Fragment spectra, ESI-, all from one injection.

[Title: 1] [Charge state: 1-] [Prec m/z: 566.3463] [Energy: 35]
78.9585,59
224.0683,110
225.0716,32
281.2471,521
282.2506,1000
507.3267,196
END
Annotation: Ion formula C27H53NO9P-; adduct and structure open. RT = 8.5 min

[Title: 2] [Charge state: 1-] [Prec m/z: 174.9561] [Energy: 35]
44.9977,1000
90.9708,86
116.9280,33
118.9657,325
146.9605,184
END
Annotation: Reads as inorganic or metal-containing ion. Estimated probability 0.80. RT = 8.5 min

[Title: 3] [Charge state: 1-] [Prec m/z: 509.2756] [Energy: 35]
68.9954,291
71.0135,163 C3H3O2-
75.0083,1000 C2H3O3-
85.0290,777 C4H5O2-
86.0324,172
94.9946,189
112.9850,710
113.0238,868 C5H5O3-
116.9283,223
300.9875,161
END
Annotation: Tentative composition C27H41O9-. Estimated probability 0.65. RT = 8.5 min.
Structure candidates for C27H42O9 [M-H]-, most likely first: 0.12 CC12CCC(OC3OC(C(=O)O)C(O)C(O)C3O)CC1CCC1C2CCC2(C)C(C(=O)CO)CCC12 | 0.05 17alpha-hydroxypregnanolone glucuronide, CC(=O)C1(O)CCC2C3CCC4CC(OC5OC(C(=O)O)C(O)C(O)C5O)CCC4(C)C3CCC21C | 0.83 something else

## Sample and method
Species: Homo sapiens
Instrument: Thermo Orbitrap Fusion Lumos Tribrid
This injection: clinical group: leukemia, short-term responder to CD19 CAR T therapy; treatment: CD19 CAR T cell therapy; time: day 28 after CAR T infusion; method: reversed-phase negative; material: bone marrow serum; sample source: Bone marrow serum
Project: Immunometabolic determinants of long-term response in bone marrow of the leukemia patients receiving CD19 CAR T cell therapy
